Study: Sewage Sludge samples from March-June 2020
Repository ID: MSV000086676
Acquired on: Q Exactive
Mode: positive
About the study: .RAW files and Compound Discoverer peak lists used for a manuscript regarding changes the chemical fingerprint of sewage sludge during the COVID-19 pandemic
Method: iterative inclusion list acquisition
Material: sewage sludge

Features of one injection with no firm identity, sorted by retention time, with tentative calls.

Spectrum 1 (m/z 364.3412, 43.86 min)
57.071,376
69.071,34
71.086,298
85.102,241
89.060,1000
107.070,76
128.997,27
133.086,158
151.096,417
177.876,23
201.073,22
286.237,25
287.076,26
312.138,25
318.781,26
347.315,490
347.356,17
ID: Tentatively 2-[2-(2-tetradecoxyethoxy)ethoxy]ethanol, CCCCCCCCCCCCCCOCCOCCOCCO or a related isomer (C20H42O4, [M+NH4]+). Class: Organooxygen compounds.
Candidates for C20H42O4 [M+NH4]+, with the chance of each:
- 2-[2-(2-tetradecoxyethoxy)ethoxy]ethanol, CCCCCCCCCCCCCCOCCOCCOCCO, p=0.58
- something else, p=0.42

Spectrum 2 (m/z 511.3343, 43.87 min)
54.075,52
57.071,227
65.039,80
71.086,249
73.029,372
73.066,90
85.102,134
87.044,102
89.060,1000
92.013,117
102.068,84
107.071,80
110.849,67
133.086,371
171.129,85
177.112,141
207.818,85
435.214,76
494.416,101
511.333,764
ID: Small ions: 89.060 C4H9O2+, 87.044 C4H7O2+, 85.102 C6H13+, 73.066 C4H9O+, 73.029 C3H5O2+.

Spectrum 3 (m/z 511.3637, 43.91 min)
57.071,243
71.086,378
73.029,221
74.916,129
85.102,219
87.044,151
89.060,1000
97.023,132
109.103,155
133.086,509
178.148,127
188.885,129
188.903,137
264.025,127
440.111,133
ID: Small ions: 89.060 C4H9O2+, 87.044 C4H7O2+, 73.029 C3H5O2+, 71.086 C5H11+.

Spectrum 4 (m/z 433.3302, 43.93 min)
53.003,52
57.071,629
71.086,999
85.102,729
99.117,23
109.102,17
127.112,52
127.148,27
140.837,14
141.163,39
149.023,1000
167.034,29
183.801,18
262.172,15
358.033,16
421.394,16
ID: C27H45O4+; most likely C27H44O4 as [M+H]+. No structure assigned. Class: Benzene and substituted derivatives.
Candidates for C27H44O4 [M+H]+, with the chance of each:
- CC(C)CCCCCCCOC(=O)c1ccccc1C(=O)OCCCCCCC(C)C, p=0.14
- 2-O-decyl 1-O-nonyl benzene-1,2-dicarboxylate, CCCCCCCCCCOC(=O)c1ccccc1C(=O)OCCCCCCCCC, p=0.09
- something else, p=0.77

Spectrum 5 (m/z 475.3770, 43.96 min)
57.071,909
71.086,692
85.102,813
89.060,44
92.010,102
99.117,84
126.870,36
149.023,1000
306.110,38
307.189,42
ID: Peaks explained: 149.023 C8H5O3+, 99.117 C7H15+, 85.102 C6H13+, 71.086 C5H11+, 57.071 C4H9+. C30H51O4+; most likely C30H50O4 as [M+H]+. No structure assigned. Class: Benzene and substituted derivatives.
Candidates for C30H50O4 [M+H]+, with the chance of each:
- bis(9-methyldecyl) benzene-1,2-dicarboxylate, CC(C)CCCCCCCCOC(=O)c1ccccc1C(=O)OCCCCCCCCC(C)C, p=0.15
- Diundecyl phthalate, CCCCCCCCCCCOC(=O)c1ccccc1C(=O)OCCCCCCCCCCC, p=0.07
- bis(3,7,7-trimethyloctyl) benzene-1,2-dicarboxylate, CC(CCCC(C)(C)C)CCOC(=O)c1ccccc1C(=O)OCCC(C)CCCC(C)(C)C, p=0.05
- something else, p=0.73

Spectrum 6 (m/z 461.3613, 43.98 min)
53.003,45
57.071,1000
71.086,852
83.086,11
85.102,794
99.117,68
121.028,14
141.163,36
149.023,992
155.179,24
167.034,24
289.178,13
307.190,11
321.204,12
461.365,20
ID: Fragment formulas: 149.023 C8H5O3+, 71.086 C5H11+, 57.071 C4H9+. Tentatively CC(C)CCCCCCCCOC(=O)c1ccccc1C(=O)OCCCCCCCC(C)C or a related isomer (C29H48O4, [M+H]+). Class: Benzene and substituted derivatives.
Candidates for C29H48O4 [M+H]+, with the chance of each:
- CC(C)CCCCCCCCOC(=O)c1ccccc1C(=O)OCCCCCCCC(C)C, p=0.16
- 1-O-decyl 2-O-undecyl benzene-1,2-dicarboxylate, CCCCCCCCCCCOC(=O)c1ccccc1C(=O)OCCCCCCCCCC, p=0.08
- CC(C)CCCCCCCCCCOC(=O)c1ccccc1C(=O)OCCCCCC(C)C, p=0.05
- 1-O-decyl 2-O-(9-methyldecyl) benzene-1,2-dicarboxylate, CCCCCCCCCCOC(=O)c1ccccc1C(=O)OCCCCCCCCC(C)C, p=0.04
- 2-O-(8-methylnonyl) 1-O-undecyl benzene-1,2-dicarboxylate, CCCCCCCCCCCOC(=O)c1ccccc1C(=O)OCCCCCCCC(C)C, p=0.03
- something else, p=0.64

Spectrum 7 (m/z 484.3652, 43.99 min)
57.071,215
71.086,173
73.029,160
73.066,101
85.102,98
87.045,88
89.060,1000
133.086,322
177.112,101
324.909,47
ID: Small ions: 89.060 C4H9O2+, 87.045 C4H7O2+, 85.102 C6H13+, 73.029 C3H5O2+, 71.086 C5H11+.

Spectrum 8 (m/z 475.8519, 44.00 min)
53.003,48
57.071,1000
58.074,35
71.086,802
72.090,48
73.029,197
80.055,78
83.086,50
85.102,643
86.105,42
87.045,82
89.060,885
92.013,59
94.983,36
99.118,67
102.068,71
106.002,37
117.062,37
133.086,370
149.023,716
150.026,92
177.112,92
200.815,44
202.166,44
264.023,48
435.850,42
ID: Small ions: 133.086 C6H13O3+, 89.060 C4H9O2+, 85.102 C6H13+, 73.029 C3H5O2+, 71.086 C5H11+.

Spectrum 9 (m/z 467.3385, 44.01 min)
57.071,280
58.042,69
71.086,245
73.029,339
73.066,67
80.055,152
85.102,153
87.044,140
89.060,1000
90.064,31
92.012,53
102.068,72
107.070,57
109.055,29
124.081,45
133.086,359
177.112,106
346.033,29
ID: Small ions: 133.086 C6H13O3+, 89.060 C4H9O2+, 87.044 C4H7O2+, 85.102 C6H13+, 73.029 C3H5O2+.

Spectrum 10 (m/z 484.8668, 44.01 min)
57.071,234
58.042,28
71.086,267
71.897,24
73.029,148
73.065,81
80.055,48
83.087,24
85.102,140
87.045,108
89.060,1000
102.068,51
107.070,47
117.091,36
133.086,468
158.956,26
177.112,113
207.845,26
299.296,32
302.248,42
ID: Small ions: 89.060 C4H9O2+, 87.045 C4H7O2+, 85.102 C6H13+, 73.065 C4H9O+.

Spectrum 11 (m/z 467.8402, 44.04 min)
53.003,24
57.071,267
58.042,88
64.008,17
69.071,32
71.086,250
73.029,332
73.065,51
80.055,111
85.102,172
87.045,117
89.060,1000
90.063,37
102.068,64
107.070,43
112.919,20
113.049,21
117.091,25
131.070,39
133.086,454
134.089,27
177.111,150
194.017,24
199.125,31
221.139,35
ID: Small ions: 133.086 C6H13O3+, 89.060 C4H9O2+, 85.102 C6H13+, 73.029 C3H5O2+, 71.086 C5H11+.

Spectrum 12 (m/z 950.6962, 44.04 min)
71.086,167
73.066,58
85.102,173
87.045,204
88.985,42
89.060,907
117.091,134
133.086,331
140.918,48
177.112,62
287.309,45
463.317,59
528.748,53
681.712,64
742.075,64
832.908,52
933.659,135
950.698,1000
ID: Tentatively CCCCCCCCCCCCCCCOCCOCCOCCOCCOCCOCCOCCOCCOCCOCCOCCOCCOCCOCCOCCOCCO or a related isomer (C47H96O17, [M+NH4]+). Class: Organooxygen compounds.
Candidates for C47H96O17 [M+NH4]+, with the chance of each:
- CCCCCCCCCCCCCCCOCCOCCOCCOCCOCCOCCOCCOCCOCCOCCOCCOCCOCCOCCOCCOCCO, p=0.53
- something else, p=0.47

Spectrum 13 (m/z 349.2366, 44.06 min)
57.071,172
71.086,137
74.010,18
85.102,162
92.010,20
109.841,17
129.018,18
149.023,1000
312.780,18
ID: Tentatively 2-O-(8-methylnonyl) 1-O-propyl benzene-1,2-dicarboxylate, CCCOC(=O)c1ccccc1C(=O)OCCCCCCCC(C)C or a related isomer (C21H32O4, [M+H]+). Class: Benzene and substituted derivatives.

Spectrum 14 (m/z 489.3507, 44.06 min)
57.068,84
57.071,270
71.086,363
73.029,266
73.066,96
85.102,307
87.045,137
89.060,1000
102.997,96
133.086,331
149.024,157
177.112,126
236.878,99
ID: Small ions: 133.086 C6H13O3+, 89.060 C4H9O2+, 87.045 C4H7O2+, 85.102 C6H13+, 73.066 C4H9O+.

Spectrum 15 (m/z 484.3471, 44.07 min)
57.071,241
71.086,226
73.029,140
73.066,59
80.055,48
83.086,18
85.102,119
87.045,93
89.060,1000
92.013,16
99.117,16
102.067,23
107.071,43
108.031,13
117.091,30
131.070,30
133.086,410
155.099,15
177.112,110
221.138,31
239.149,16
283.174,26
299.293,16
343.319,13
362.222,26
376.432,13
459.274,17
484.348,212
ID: Tentative formulas, best first: C23H50NO9+, score 0.56. Top candidate: [M+NH4]+ of C23H46O9. Under C23H50NO9+: peaks explained: 133.086 C6H13O3+, 89.060 C4H9O2+.

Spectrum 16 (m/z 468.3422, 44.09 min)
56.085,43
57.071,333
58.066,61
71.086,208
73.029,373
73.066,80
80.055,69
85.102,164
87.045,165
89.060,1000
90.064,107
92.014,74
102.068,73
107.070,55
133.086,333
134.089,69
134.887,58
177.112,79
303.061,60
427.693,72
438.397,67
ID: Small ions: 89.060 C4H9O2+, 87.045 C4H7O2+, 85.102 C6H13+, 73.029 C3H5O2+, 71.086 C5H11+.

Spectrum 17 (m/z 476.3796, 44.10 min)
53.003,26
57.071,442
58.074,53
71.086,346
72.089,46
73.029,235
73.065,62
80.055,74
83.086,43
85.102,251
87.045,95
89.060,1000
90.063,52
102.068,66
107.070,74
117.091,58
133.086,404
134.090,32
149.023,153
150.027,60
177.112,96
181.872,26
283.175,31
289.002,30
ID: Best ion formula, uncertain: C30H51O4+. The selected precursor is its M+1 isotope peak.

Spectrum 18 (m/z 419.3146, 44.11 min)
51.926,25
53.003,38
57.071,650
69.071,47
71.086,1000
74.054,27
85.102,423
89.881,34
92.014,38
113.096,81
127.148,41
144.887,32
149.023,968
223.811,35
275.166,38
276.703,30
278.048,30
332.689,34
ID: Small ions: 113.096 C7H13O+, 85.102 C6H13+.

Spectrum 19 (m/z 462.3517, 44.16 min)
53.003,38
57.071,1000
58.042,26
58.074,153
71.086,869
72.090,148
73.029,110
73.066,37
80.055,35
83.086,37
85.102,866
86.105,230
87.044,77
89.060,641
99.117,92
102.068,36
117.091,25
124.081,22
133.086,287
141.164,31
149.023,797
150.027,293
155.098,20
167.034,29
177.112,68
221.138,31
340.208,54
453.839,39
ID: Small ions: 133.086 C6H13O3+, 99.117 C7H15+, 89.060 C4H9O2+, 87.044 C4H7O2+, 85.102 C6H13+.
